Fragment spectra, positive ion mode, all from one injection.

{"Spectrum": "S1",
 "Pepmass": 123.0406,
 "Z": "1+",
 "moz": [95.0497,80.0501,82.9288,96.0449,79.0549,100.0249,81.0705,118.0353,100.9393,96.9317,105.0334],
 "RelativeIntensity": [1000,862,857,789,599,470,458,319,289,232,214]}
Unassigned. The spectrum may be mixed. Retention 1.9 min. CE 55.

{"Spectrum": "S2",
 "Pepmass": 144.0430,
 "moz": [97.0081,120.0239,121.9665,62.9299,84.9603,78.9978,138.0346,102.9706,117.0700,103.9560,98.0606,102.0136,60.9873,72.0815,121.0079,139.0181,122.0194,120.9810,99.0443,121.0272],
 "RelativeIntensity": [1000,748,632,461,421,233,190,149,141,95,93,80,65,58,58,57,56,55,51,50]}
Small ions: 99.0443 C5H7O2+. The spectrum may be mixed. Retention 2.1 min. CE 55.

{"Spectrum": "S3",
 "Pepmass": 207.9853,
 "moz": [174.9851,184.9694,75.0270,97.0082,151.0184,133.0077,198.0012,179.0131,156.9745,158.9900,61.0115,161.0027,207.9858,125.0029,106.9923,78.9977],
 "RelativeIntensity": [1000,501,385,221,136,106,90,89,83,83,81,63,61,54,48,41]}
Reads as inorganic or metal-containing ion. This scan alone may not settle the call. Confidence 0.78. Retention 2.2 min. CE 55.

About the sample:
Source: Bacteroides thetaiotaomicron
Acquired on: Thermo Q-Exactive HF
Preparation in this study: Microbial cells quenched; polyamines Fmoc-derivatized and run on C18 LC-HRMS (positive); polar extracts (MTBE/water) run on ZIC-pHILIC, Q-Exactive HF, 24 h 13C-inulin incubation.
Time: 24 h
Treatment: 13C-labelled inulin tracer
Material: microbial cells
Method: Fmoc-derivatization-LC-HRMS
Strain: ATCC 29148
Study: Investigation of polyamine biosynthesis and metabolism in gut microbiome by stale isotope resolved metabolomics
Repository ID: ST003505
